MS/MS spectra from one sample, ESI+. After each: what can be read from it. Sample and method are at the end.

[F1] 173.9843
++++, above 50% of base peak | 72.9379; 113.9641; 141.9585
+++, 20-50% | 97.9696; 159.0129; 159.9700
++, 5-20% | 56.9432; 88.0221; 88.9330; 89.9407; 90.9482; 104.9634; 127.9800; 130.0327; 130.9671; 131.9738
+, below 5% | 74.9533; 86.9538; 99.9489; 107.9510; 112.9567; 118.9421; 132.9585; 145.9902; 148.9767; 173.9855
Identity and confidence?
Likely inorganic or metal-containing ion. Elutes at 1049 s. Energy setting: 30.

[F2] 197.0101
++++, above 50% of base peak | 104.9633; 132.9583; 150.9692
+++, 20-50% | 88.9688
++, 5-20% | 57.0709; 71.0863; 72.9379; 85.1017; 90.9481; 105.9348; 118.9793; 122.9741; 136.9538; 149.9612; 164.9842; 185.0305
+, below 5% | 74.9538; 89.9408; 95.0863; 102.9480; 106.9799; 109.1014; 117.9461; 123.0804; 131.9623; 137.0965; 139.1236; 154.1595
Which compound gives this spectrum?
Likely inorganic or metal-containing ion. Elutes at 1049 s. Energy setting: 30.

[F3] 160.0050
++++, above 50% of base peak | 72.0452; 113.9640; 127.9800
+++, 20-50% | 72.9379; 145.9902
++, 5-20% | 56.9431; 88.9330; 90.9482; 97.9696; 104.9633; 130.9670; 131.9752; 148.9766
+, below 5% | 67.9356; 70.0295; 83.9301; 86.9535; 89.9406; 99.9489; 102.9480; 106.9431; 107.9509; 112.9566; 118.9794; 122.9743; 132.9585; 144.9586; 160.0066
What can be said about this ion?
Likely inorganic or metal-containing ion. Elutes at 1049 s. Energy setting: 30.

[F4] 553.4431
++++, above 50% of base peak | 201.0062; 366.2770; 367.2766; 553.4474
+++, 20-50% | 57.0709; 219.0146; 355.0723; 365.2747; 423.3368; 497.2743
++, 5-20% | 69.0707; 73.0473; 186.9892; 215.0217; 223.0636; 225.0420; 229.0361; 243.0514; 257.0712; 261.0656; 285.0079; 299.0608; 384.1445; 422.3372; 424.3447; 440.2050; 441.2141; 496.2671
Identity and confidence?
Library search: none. Formula: undetermined. Low-mass fragments fit 69.0707 C5H9+. Elutes at 1049 s. Energy setting: 30.

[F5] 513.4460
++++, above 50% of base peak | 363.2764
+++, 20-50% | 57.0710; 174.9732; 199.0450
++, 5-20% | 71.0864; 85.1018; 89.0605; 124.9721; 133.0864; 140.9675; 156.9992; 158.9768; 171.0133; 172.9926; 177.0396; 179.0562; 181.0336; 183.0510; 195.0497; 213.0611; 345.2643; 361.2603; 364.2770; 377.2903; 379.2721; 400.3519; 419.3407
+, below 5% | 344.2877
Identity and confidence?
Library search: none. Formula: undetermined. Low-mass fragments fit 133.0864 C6H13O3+, 89.0605 C4H9O2+, 85.1018 C6H13+. Elutes at 1050 s. Energy setting: 30.

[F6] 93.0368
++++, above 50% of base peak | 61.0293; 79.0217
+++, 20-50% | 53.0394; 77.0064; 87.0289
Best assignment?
Tentative composition C3H9OS+. Some main peaks are unassigned, so the spectrum may be mixed. Elutes at 1051 s. Energy setting: 30.

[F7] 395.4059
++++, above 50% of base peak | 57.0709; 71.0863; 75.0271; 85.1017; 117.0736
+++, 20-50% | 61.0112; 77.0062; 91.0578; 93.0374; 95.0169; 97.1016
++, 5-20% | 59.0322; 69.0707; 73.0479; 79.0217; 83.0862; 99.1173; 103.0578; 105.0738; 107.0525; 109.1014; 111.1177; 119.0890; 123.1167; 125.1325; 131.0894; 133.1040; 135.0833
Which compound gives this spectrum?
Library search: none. Formula: undetermined. Low-mass fragments fit 125.1325 C9H17+, 123.1167 C9H15+, 111.1177 C8H15+, 109.1014 C8H13+, 99.1173 C7H15+, 97.1016 C7H13+, 85.1017 C6H13+, 83.0862 C6H11+, 71.0863 C5H11+, 69.0707 C5H9+. Elutes at 1051 s. Energy setting: 30.

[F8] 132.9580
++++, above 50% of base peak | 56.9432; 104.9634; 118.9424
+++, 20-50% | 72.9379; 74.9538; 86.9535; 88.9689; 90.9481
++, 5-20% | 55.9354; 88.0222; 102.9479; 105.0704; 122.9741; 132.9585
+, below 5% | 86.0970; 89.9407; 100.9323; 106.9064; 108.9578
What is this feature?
Likely inorganic or metal-containing ion. Elutes at 1053 s. Energy setting: 30.

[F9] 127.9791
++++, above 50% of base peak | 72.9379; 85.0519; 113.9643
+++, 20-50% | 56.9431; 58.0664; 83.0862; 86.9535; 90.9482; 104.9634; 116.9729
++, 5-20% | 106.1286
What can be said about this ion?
Likely inorganic or metal-containing ion. Elutes at 1053 s. Energy setting: 30.

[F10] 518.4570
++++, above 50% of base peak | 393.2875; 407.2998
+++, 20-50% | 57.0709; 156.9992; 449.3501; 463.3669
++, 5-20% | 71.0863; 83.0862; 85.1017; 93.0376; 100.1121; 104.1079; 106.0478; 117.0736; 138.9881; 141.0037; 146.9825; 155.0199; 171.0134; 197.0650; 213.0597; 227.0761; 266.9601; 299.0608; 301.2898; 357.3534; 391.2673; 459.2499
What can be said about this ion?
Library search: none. Formula: undetermined. Low-mass fragments fit 104.1079 C5H14NO+, 100.1121 C6H14N+, 85.1017 C6H13+, 83.0862 C6H11+, 71.0863 C5H11+. Elutes at 1054 s. Energy setting: 30.

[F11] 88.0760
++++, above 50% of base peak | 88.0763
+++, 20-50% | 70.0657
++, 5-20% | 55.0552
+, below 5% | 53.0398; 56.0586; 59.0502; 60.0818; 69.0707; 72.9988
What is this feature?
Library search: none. Formula: undetermined. Losses from the precursor: H2O to 70.0657. Low-mass fragments fit 70.0657 C4H8N+. Elutes at 1055 s. Energy setting: 30.

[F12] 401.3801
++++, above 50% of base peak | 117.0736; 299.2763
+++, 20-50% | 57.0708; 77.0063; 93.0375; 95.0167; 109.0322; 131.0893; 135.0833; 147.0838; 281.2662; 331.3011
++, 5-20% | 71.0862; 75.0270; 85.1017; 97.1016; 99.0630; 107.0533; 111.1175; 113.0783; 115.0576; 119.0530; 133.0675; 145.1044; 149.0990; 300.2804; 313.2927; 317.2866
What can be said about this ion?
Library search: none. Formula: undetermined. Low-mass fragments fit 111.1175 C8H15+, 97.1016 C7H13+, 85.1017 C6H13+, 71.0862 C5H11+. Elutes at 1055 s. Energy setting: 30.

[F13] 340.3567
++++, above 50% of base peak | 340.3594 [C22H46NO+ (precursor)]
++, 5-20% | 57.0710 [C4H9+]; 71.0863 [C5H11+]
+, below 5% | 59.0322; 61.0113; 69.0708 [C5H9+]; 72.0897; 73.0473; 75.0272; 77.0423; 79.0216; 81.0707 [C6H9+]; 83.0862 [C6H11+]; 88.0763 [C4H10NO+]; 91.0578; 93.0376; 95.0864 [C7H11+]; 97.1017 [C7H13+]; 98.1049; 100.0758 [C5H10NO+]; 102.0914 [C5H12NO+]; 105.0736; 107.0526; 109.1016 [C8H13+]; 111.1176 [C8H15+]; 114.0918 [C6H12NO+]; 117.0737; 135.1177 [C10H15+]
Which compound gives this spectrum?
Tentative composition C22H46NO+. This spectrum alone may not be enough to confirm it. Elutes at 1056 s. Energy setting: 30.

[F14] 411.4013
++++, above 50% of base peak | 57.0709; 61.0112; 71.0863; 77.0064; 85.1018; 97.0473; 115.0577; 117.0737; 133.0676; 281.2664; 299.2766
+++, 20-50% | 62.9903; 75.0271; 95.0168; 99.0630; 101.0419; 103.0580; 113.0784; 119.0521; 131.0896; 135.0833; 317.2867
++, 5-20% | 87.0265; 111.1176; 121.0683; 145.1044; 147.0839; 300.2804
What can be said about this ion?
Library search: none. Formula: undetermined. Low-mass fragments fit 111.1176 C8H15+, 85.1018 C6H13+, 71.0863 C5H11+. Elutes at 1057 s. Energy setting: 30.

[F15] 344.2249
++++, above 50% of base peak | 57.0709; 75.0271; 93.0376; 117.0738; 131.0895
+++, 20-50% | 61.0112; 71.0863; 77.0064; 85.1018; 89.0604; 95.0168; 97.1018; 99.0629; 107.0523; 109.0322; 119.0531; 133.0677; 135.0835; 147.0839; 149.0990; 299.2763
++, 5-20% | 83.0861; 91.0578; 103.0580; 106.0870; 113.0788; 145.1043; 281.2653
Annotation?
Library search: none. Tentative formulas, best first: C18H34NO3S+ 0.76. The first would be C18H33NO3S as [M+H]+. If C18H34NO3S+: fragments: 149.0990 C7H17OS+, 147.0839 C7H15OS+, 145.1043 C8H17S+, 135.0835 C6H15OS+, 133.0677 C6H13OS+, 131.0895 C7H15S+, 119.0531 C5H11OS+, 117.0738 C6H13S+, 109.0322 C3H9O2S+, 107.0523 C4H11OS+, 106.0870 C4H12NO2+, 103.0580 C5H11S+, 97.1018 C7H13+, 95.0168 C2H7O2S+, 93.0376 C3H9OS+, 91.0578 C4H11S+, 85.1018 C6H13+, 83.0861 C6H11+, 77.0064 C2H5OS+, 75.0271 C3H7S+, 71.0863 C5H11+, 61.0112 C2H5S+, 57.0709 C4H9+. Elutes at 1057 s. Energy setting: 30.

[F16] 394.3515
++++, above 50% of base peak | 89.0605; 133.0864; 195.1220
++, 5-20% | 57.0709 [C4H9+]; 71.0863 [C5H11+]; 75.0271; 85.1017 [C6H13+]; 93.0375; 107.0712 [C4H11O3+]; 117.0736; 151.0962 [C6H15O4+]; 156.9990; 177.1130
+, below 5% | 59.0322; 61.0113; 69.0707; 77.0062; 81.0707; 83.0862; 91.0578; 95.0169; 97.1018 [C7H13+]; 105.0737; 109.1013 [C8H13+]; 135.0833; 173.0121; 196.1264; 377.2616
Best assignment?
C21H48NO5+; most likely C21H44O5 as [M+NH4]+. No structure assigned. A better scan would help confirm this. Elutes at 1058 s. Energy setting: 30.
Possible structures for C21H44O5 [M+NH4]+ (probability): 2-[2-[2-(2-tridecoxyethoxy)ethoxy]ethoxy]ethanol, CCCCCCCCCCCCCOCCOCCOCCOCCO 12% | 2-[2-[2-(2-tridecan-7-yloxyethoxy)ethoxy]ethoxy]ethanol, CCCCCCC(CCCCCC)OCCOCCOCCOCCO 6% | CCCCCCCCCCCC(C)OCCOCCOCCOCCO (in silico) 4% | something else 78%

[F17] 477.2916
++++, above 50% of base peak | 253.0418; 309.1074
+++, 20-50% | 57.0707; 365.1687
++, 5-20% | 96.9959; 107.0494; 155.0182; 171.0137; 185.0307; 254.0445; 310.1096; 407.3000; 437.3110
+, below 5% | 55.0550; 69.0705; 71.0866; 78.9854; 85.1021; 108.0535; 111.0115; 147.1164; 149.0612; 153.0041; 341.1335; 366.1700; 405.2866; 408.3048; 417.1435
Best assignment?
Tentative composition C28H43FO3P+. Elutes at 1059 s. Energy setting: 30.

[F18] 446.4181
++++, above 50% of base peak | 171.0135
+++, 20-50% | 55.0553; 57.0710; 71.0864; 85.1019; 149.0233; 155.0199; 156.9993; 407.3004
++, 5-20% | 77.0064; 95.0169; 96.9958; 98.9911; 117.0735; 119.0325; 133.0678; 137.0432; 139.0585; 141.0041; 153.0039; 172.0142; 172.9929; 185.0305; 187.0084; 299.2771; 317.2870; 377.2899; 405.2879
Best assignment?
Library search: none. Formula: undetermined. Low-mass fragments fit 85.1019 C6H13+. Elutes at 1060 s. Energy setting: 30.

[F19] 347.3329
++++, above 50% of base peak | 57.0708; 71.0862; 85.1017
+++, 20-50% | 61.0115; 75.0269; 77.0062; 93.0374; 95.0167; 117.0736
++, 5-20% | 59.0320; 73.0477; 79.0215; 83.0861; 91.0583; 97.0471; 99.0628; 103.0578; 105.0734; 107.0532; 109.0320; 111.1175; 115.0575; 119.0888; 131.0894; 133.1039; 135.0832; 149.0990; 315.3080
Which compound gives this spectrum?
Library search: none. Formula: undetermined. Losses from the precursor: CH4O to 315.3080. Low-mass fragments fit 111.1175 C8H15+, 85.1017 C6H13+, 83.0861 C6H11+, 71.0862 C5H11+. Elutes at 1061 s. Energy setting: 30.

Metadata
Organism: Homo sapiens
Acquired on: Agilent 6545 QTOF
Material: breast cancer cells
Genotype: KDM2B knockdown (shKDM2B)
Extract: 80% methanol
Strain: MDA-MB-231
Run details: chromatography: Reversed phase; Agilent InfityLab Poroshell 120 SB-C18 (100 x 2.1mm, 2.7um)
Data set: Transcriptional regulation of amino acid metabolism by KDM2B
